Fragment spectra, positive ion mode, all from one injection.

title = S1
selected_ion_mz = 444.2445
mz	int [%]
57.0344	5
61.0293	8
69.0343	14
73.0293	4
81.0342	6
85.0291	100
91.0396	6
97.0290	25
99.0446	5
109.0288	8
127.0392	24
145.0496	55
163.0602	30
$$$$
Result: [M+NH4]+ of C18H34O11; a weak lead is CCCCCCOC1OC(COC2OC(CO)C(O)C(O)C2O)C(O)C(O)C1O or something close to it. Likely class: Fatty Acyls. CE 27.5.
Peaks: m/z 57.0344 C3H5O+; m/z 61.0293 C2H5O2+; m/z 69.0343 C4H5O+; m/z 73.0293 C3H5O2+; m/z 81.0342 C5H5O+; m/z 85.0291 C4H5O2+; m/z 91.0396 C3H7O3+; m/z 97.0290 C5H5O2+; m/z 99.0446 C5H7O2+; m/z 109.0288 C6H5O2+; m/z 127.0392 C6H7O3+; m/z 145.0496 C6H9O4+; m/z 163.0602 C6H11O5+
Chance of each structure for C18H34O11 [M+NH4]+: CCCCCCOC1OC(CO)C(OC2OC(CO)C(O)C(O)C2O)C(O)C1O, p=0.25; CCCCCCOC1OC(COC2OC(CO)C(O)C(O)C2O)C(O)C(O)C1O, p=0.04; other, p=0.71

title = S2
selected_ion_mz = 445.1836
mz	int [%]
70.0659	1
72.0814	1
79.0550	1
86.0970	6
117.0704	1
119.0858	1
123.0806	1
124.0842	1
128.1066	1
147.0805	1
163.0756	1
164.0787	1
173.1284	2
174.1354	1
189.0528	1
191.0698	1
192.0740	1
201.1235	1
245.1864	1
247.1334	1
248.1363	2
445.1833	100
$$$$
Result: Fragments with one fitting formula: 174.1354 C6H16N5O+, 173.1284 C8H17N2O2+, 123.0806 C8H11O+, 119.0858 C9H11+, 117.0704 C9H9+, 86.0970 C5H12N+, 72.0814 C4H10N+. CE 27.5.

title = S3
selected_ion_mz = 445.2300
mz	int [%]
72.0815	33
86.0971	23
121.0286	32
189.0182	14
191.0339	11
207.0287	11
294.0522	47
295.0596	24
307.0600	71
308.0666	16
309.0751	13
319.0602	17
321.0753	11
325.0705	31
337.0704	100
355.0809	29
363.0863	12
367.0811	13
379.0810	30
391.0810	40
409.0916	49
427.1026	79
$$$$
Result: Fragments with one fitting formula: 86.0971 C5H12N+. CE 27.5.

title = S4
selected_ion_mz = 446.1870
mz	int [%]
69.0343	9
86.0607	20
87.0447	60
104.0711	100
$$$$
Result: Candidate ion formulas, none certain: C16H32NO13+, score 0.82. If C16H32NO13+: main product ions: 87.0447 C4H7O2+, 69.0343 C4H5O+. CE 27.5.

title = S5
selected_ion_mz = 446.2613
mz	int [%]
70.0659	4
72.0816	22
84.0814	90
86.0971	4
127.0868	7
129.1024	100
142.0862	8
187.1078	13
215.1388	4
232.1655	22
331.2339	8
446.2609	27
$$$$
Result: Fragments with one fitting formula: 142.0862 C7H12NO2+, 129.1024 C6H13N2O+, 127.0868 C6H11N2O+, 84.0814 C5H10N+. Candidate ion formulas, none certain: C19H36N5O7+, score 0.50. CE 27.5.

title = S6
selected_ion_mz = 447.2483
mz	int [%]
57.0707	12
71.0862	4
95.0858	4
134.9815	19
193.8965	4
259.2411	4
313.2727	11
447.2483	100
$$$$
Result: [M+Na]+ of C20H41O7P; a weak lead is CCCCCCCCCCCCCCCC(=O)OCC(O)COP(=O)(O)OC or something close to it. Likely class: Glycerophospholipids. CE 27.5.
Peaks: m/z 57.0707 C4H9+; m/z 71.0862 C5H11+; m/z 95.0858 C7H11+; m/z 134.9815 CH5NaO4P+; m/z 447.2483 C20H41NaO7P+ (precursor)
Chance of each structure for C20H41O7P [M+Na]+: CCCCCCCCCCCCCCCC(=O)OCC(O)COP(=O)(O)OC, p=0.55; CCCCCCCCCCCCCCCC(=O)OC(CO)COP(=O)(O)OC (in silico), p=0.05; other, p=0.40

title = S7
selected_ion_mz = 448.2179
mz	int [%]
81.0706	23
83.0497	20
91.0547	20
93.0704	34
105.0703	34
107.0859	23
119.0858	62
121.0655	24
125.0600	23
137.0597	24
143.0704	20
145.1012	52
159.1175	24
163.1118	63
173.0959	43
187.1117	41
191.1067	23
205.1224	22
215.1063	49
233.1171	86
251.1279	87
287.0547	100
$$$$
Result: C20H34NO10+; most likely C20H30O10 as [M+NH4]+. No structure assigned. CE 27.5.
Peaks: m/z 81.0706 C6H9+; m/z 83.0497 C5H7O+; m/z 91.0547 C7H7+; m/z 93.0704 C7H9+; m/z 105.0703 C8H9+; m/z 107.0859 C8H11+; m/z 119.0858 C9H11+; m/z 121.0655 C8H9O+; m/z 125.0600 C7H9O2+; m/z 137.0597 C8H9O2+; m/z 143.0704 C7H11O3+; m/z 145.1012 C11H13+; m/z 159.1175 C12H15+; m/z 163.1118 C11H15O+; m/z 173.0959 C12H13O+; m/z 187.1117 C13H15O+; m/z 191.1067 C12H15O2+; m/z 205.1224 C13H17O2+; m/z 215.1063 C14H15O2+; m/z 233.1171 C14H17O3+; m/z 251.1279 C14H19O4+
Chance of each structure for C20H30O10 [M+NH4]+: CC(C=CC(=O)O)=CC=CCC(OC1OC(CO)C(O)C(O)C1O)C(C)CC(=O)O, p=0.44; other, p=0.56

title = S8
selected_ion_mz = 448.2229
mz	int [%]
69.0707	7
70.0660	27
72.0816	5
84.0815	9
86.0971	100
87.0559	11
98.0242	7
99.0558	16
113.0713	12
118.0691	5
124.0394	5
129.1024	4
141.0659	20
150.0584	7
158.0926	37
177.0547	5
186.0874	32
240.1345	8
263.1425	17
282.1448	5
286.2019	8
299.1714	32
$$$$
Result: C18H34N5O6S+; most likely C18H33N5O6S as [M+H]+. No structure assigned. CE 27.5.
Peaks: m/z 69.0707 C5H9+; m/z 70.0660 C4H8N+; m/z 72.0816 C4H10N+; m/z 84.0815 C5H10N+; m/z 86.0971 C5H12N+; m/z 87.0559 C3H7N2O+; m/z 98.0242 C4H4NO2+; m/z 99.0558 C4H7N2O+; m/z 113.0713 C5H9N2O+; m/z 118.0691 C5H12NS+; m/z 124.0394 C6H6NO2+; m/z 129.1024 C6H13N2O+; m/z 141.0659 C6H9N2O2+; m/z 150.0584 C5H12NO2S+; m/z 158.0926 C6H12N3O2+; m/z 177.0547 C10H9O3+; m/z 186.0874 C7H12N3O3+; m/z 240.1345 C11H18N3O3+; m/z 263.1425 C11H23N2O3S+; m/z 282.1448 C13H20N3O4+; m/z 286.2019 C15H28NO4+; m/z 299.1714 C13H23N4O4+

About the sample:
Source given for the study: Pinellia ternata
Instrument: Q Exactive
Data set: Reference metabolome of Pinellia ternata, several tissues, redundant spectra removed
